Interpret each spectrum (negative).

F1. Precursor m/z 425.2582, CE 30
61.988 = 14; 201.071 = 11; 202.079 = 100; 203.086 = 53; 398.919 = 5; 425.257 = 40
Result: Tentative formulas, best first: C21H37N4O3S- (78% of fragment height). Eluted at 8.5 min.

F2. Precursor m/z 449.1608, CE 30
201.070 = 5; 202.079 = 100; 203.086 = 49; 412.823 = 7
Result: Tentative formulas, best first: C22H24F3N4OS- (82% of fragment height). The spectrum may be mixed. Eluted at 8.5 min.

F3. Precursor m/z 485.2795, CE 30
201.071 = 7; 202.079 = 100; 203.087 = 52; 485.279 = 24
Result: Tentative formulas, best first: C22H45O9S- (80% of fragment height). The spectrum may be mixed. Eluted at 8.5 min.

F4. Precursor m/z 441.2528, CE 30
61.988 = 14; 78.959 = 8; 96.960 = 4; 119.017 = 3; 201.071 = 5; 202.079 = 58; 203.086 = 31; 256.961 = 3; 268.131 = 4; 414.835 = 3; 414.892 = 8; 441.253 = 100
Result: Tentative formulas, best first: C21H37N4O4S- (66% of fragment height); C22H38N2O5P- (61% of fragment height). Eluted at 8.6 min.

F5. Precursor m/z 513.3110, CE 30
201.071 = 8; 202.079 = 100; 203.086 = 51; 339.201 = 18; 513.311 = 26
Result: Tentative formulas, best first: C25H45N4O5S- (94% of fragment height). The spectrum may be mixed. Eluted at 8.6 min.

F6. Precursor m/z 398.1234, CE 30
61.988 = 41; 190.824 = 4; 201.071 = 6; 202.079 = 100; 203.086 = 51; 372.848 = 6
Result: Tentative formulas, best first: C21H20NO7- (63% of fragment height). The spectrum may be mixed. Eluted at 8.6 min.

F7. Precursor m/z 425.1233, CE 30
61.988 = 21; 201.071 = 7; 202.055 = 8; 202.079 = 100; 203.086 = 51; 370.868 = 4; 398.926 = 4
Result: Tentative formulas, best first: C17H22N4O7P- (82% of fragment height). The spectrum may be mixed. Eluted at 8.6 min.

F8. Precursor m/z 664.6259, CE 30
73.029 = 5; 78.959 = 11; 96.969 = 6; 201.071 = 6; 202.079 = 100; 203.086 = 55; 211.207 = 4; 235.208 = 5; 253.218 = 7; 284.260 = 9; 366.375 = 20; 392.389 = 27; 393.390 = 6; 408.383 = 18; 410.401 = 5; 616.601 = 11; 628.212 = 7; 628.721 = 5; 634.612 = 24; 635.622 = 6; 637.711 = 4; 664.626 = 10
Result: Tentative composition C42H82NO4-. Eluted at 8.6 min.

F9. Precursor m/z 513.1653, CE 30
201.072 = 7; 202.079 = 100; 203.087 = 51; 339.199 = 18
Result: Tentative formulas, best first: C29H25N2O7- (94% of fragment height). The spectrum may be mixed. Eluted at 8.6 min.

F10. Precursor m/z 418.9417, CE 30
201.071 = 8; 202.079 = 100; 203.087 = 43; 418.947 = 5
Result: Tentative formulas, best first: C18H12BrO3S2- (80% of fragment height). The spectrum may be mixed. Eluted at 8.6 min.

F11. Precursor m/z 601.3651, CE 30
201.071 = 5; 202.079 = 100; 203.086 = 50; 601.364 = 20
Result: Tentative formulas, best first: C27H58N2O8PS- (100% of fragment height). Eluted at 8.6 min.

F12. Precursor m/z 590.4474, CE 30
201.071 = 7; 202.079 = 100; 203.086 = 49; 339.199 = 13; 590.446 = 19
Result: Tentative formulas, best first: C41H56N3- (81% of fragment height). The spectrum may be mixed. Eluted at 8.6 min.

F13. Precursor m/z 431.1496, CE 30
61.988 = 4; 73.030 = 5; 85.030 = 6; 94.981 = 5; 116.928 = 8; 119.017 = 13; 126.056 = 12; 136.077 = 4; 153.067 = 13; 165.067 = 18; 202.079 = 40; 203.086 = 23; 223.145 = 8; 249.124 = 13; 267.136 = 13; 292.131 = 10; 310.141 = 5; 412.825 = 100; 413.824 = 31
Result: No confident match or formula. The spectrum may be mixed. Eluted at 8.6 min.

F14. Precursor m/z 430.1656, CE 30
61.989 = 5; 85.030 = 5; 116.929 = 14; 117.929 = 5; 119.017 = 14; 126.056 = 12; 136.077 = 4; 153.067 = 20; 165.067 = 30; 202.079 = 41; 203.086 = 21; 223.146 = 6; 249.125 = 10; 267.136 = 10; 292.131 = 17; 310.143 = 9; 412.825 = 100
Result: Unassigned. The spectrum may be mixed. Eluted at 8.6 min.

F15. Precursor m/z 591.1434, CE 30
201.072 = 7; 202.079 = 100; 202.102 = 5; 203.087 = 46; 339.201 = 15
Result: Tentative formulas, best first: C20H31O20- (77% of fragment height). The spectrum may be mixed. Eluted at 8.6 min.

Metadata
Mass spectrometer: Thermo Orbitrap Exploris 120
Study design: Untargeted metabolomics of wild-type and CRISPR TIGAR-knockout HT-29 Cl.16E goblet-like colon cells grown in bicarbonate-free DMEM with dialyzed serum. The design compares knockout with wild type, three biological replicates each, to see effects on the pentose phosphate pathway.
Run type: pooled QC
Sample: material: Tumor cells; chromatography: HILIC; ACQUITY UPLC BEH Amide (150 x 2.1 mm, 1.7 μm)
Study: Comparative Untargeted Metabolomics of TIGAR-Knockout and Control HT29 CL.16E Cells
Repository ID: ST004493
